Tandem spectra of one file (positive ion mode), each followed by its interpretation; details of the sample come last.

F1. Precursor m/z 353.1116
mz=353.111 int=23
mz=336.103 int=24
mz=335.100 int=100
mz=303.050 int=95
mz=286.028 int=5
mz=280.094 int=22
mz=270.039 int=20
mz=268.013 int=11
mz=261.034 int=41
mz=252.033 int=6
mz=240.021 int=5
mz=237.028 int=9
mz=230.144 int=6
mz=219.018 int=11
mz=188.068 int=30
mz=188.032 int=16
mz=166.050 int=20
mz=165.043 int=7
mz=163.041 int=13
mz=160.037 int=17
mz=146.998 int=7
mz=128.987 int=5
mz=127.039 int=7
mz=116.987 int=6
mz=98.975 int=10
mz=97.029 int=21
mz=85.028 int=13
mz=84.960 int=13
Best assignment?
Losses from the precursor: H2O to 335.100. Small ions: 85.028 C4H5O2+. Elutes at 155 s.

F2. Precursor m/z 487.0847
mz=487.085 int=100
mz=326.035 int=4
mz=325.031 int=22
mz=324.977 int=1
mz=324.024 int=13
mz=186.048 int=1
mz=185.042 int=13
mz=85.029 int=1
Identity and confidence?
Tentatively Hyperoside, O=c1c(OC2OC(CO)C(O)C(O)C2O)c(-c2ccc(O)c(O)c2)oc2cc(O)cc(O)c12 or a related isomer (C21H20O12, [M+Na]+). Class: Flavonoids. (p = 0.64). Elutes at 153 s.
Possible structures for C21H20O12 [M+Na]+ (probability): 64% Hyperoside, O=c1c(OC2OC(CO)C(O)C(O)C2O)c(-c2ccc(O)c(O)c2)oc2cc(O)cc(O)c12; 8% Isoquercitroside, O=c1c(OC2OC(C(O)CO)C(O)C2O)c(-c2ccc(O)c(O)c2)oc2cc(O)cc(O)c12; 28% something else
Peak formulas, by exact mass: 185.042 C6H10NaO5+; 324.024 C15H9NaO7+•; 325.031 C15H10NaO7+ (C6H10O5 lost); 487.085 precursor

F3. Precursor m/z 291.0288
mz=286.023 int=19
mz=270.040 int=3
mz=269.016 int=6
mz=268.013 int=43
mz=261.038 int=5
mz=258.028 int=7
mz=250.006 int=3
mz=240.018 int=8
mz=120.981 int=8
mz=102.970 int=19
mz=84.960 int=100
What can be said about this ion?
Likely calcium adduct ion: CaC11H11N2O5+. (p = 0.65). Elutes at 156 s.

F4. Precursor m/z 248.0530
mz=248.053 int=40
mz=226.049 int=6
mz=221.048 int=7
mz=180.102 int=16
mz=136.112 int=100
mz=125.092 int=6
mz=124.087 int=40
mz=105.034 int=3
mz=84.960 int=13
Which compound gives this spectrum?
The ion is C10H11NNaO5+. Another ion of the same compound would help confirm this. Much of the strong signal is not assigned to this ion. Elutes at 157 s.

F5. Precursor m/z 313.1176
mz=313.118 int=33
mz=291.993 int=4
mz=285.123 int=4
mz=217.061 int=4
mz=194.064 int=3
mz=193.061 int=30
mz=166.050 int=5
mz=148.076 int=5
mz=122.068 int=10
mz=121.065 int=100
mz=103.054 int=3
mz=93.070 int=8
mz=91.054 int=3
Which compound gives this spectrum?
Likely formula C17H16N2O4 ([M+H]+, ion C17H17N2O4+). This scan alone may not settle the call. (p = 0.80). Elutes at 155 s.
Possible structures (probability): 9% O=C1COc2cc(C(=O)NC3CCCc4occc43)ccc2N1 as [M+H]+; 4% Miraxanthin-III, O=C(O)C1=CC(=CC=NCCc2ccc(O)cc2)CC(C(=O)O)N1 as [M+H-H2O]+; 3% O=C(C=Cc1ccc([N+](=O)[O-])cc1)NCCc1ccc(O)cc1 as [M+H]+; 84% something else
Peak formulas, by exact mass: 93.070 C7H9+; 121.065 C8H9O+ (C9H8N2O3 lost); 148.076 C9H10NO+ (C8H7NO3 lost); 166.050 C8H8NO3+ (C9H9NO lost); 193.061 C9H9N2O3+ (C8H8O lost); 313.118 precursor

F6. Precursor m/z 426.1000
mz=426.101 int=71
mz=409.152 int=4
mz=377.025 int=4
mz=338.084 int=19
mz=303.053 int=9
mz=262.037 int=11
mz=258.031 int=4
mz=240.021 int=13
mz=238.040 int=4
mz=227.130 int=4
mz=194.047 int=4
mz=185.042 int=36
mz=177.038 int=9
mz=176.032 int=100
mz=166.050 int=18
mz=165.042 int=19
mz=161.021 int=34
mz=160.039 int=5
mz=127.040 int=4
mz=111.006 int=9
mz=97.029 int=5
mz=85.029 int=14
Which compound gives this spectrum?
Likely formula C16H21NO11 ([M+Na]+, ion C16H21NNaO11+). (p = 0.77). Elutes at 153 s.
Peak formulas, by exact mass: 85.029 C4H5O2+; 97.029 C5H5O2+; 111.006 C3H4NaO3+; 127.040 C6H7O3+; 160.039 C9H6NO2+; 161.021 C7H6NaO3+; 165.042 C8H7NO3+•; 166.050 C8H8NO3+; 176.032 C7H7NNaO3+; 185.042 C6H10NaO5+; 338.084 C13H17NNaO8+ (C3H4O3 lost); 426.101 precursor

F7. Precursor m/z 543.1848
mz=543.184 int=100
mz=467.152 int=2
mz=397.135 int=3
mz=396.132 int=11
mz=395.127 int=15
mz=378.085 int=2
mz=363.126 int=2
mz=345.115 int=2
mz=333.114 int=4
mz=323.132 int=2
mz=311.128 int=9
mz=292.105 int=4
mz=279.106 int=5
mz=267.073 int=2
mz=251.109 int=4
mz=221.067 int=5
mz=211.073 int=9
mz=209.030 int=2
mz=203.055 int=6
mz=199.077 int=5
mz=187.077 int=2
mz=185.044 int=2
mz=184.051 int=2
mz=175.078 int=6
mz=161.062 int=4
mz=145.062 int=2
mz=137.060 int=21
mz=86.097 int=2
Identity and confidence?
Small ions: 86.097 C5H12N+. Elutes at 157 s.

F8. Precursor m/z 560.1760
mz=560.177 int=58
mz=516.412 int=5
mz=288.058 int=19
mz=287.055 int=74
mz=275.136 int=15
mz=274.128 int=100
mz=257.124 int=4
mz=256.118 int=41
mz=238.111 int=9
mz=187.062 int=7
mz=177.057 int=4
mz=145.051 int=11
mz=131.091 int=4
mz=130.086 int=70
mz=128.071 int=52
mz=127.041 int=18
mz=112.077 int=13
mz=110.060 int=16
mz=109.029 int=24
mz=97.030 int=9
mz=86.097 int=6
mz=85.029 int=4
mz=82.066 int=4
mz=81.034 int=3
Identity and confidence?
Likely formula C27H29NO12 ([M+H]+, ion C27H30NO12+). (p = 0.80). Elutes at 156 s.
Peak formulas, by exact mass: 86.097 C5H12N+; 109.029 C6H5O2+; 110.060 C6H8NO+; 128.071 C6H10NO2+; 130.086 C6H12NO2+; 145.051 C9H7NO+•; 256.118 C12H18NO5+; 274.128 C12H20NO6+; 287.055 C15H11O6+; 560.177 precursor

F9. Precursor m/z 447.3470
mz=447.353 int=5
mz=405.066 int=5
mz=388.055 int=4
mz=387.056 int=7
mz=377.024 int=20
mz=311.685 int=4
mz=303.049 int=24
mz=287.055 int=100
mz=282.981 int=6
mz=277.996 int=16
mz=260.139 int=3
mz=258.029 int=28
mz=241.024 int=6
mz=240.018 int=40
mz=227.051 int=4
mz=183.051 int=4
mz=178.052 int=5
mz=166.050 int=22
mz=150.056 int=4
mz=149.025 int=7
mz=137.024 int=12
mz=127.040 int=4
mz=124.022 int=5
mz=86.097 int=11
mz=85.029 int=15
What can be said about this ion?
Small ions: 86.097 C5H12N+, 85.029 C4H5O2+. Elutes at 153 s.

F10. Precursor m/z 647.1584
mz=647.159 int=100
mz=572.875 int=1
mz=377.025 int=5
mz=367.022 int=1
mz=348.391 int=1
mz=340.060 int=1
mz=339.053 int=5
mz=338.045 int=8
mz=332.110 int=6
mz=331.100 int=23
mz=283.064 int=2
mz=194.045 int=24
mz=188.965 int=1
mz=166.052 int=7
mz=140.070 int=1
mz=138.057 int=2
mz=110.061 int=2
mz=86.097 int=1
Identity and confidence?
The ion is C28H32NaO16+. (p = 1.00). Elutes at 161 s.
Peak formulas, by exact mass: 188.965 C3H2NaO8+; 339.053 C9H16NaO12+; 377.025 C18H10NaO8+; 647.159 precursor

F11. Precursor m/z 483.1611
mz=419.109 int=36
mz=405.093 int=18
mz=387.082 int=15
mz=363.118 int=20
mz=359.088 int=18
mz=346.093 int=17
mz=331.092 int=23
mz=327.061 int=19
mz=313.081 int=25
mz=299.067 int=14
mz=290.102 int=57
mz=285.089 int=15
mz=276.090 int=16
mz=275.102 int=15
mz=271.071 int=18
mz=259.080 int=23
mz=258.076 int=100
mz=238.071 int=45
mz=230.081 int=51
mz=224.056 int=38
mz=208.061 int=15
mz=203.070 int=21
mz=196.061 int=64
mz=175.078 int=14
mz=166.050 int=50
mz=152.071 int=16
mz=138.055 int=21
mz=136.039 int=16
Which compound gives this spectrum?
Tentative composition C21H27N2O11+. (p = 0.62). Elutes at 158 s.
Peak formulas, by exact mass: 136.039 C7H6NO2+; 138.055 C7H8NO2+; 152.071 C8H10NO2+; 166.050 C8H8NO3+; 196.061 C9H10NO4+; 203.070 C12H11O3+; 208.061 C10H10NO4+; 224.056 C10H10NO5+; 230.081 C13H12NO3+; 238.071 C11H12NO5+; 258.076 C14H12NO4+; 271.071 C14H11N2O4+; 275.102 C14H15N2O4+; 290.102 C15H16NO5+ (C6H11NO6 lost); 313.081 C13H15NO8+•; 331.092 C16H15N2O6+ (C5H12O5 lost); 346.093 C17H16NO7+ (C4H11NO4 lost); 363.118 C17H19N2O7+ (C4H8O4 lost); 387.082 C18H15N2O8+ (C3H12O3 lost); 405.093 C18H17N2O9+ (C3H10O2 lost); 419.109 C19H19N2O9+ (C2H8O2 lost)

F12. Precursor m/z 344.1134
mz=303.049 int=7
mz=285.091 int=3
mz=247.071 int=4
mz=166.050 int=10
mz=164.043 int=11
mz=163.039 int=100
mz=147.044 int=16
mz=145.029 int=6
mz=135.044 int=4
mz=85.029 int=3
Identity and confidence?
Likely formula C18H17NO6 ([M+H]+, ion C18H18NO6+). (p = 0.73). Elutes at 152 s.
Possible structures for C18H17NO6 [M+H]+ (probability): 35% O=C(C=Cc1ccc(O)c(O)c1)NC(Cc1ccc(O)cc1)C(=O)O; 65% something else
Peak formulas, by exact mass: 135.044 C8H7O2+; 145.029 C9H5O2+ (C9H13NO4 lost); 147.044 C9H7O2+ (C9H11NO4 lost); 163.039 C9H7O3+ (C9H11NO3 lost); 166.050 C8H8NO3+ (C10H10O3 lost)

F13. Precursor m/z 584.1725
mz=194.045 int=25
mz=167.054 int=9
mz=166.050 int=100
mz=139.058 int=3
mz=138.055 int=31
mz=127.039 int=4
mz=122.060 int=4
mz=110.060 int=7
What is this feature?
Tentative composition C24H30N3O14+. (p = 0.50). Elutes at 163 s.
Peak formulas, by exact mass: 110.060 C6H8NO+; 138.055 C7H8NO2+; 166.050 C8H8NO3+; 194.045 C9H8NO4+

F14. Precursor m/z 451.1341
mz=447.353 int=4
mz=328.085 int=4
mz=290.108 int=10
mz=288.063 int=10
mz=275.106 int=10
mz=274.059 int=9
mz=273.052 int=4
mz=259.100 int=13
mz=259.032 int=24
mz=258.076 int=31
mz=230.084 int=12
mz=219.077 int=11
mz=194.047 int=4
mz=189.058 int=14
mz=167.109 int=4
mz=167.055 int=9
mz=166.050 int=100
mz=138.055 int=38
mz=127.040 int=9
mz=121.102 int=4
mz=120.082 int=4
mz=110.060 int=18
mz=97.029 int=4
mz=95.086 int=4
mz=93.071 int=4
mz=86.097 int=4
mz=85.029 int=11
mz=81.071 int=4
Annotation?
Tentative composition C20H23N2O10+. Another ion of the same compound would help confirm this. (p = 0.71). Elutes at 160 s.
Peak formulas, by exact mass: 85.029 C4H5O2+; 86.097 C5H12N+; 93.071 C7H9+; 95.086 C7H11+; 97.029 C5H5O2+; 110.060 C6H8NO+; 138.055 C7H8NO2+; 166.050 C8H8NO3+; 219.077 C11H11N2O3+; 230.084 C16H10N2+•; 258.076 C14H12NO4+ (C6H11NO6 lost); 259.032 C9H9NO8+•; 259.100 C18H13NO+•; 273.052 C13H9N2O5+ (C7H14O5 lost); 275.106 C19H15O2+ (CH8N2O8 lost)

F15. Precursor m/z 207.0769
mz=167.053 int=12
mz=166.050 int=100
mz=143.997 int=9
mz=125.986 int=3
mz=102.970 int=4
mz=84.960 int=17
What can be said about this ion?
Candidate ion formulas, none certain: C10H11N2O3+ 0.59. Top candidate: [M+H]+ of C10H10N2O3. Elutes at 159 s.

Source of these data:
Organism: Zea mays
Instrument: Q-Exactive
Preparation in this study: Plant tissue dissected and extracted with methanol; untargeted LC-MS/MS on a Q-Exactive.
Treatment: untreated control
Material: corn plant tissue
Extract: methanol
Title: Corn-Bacillus Interaction V
Tags: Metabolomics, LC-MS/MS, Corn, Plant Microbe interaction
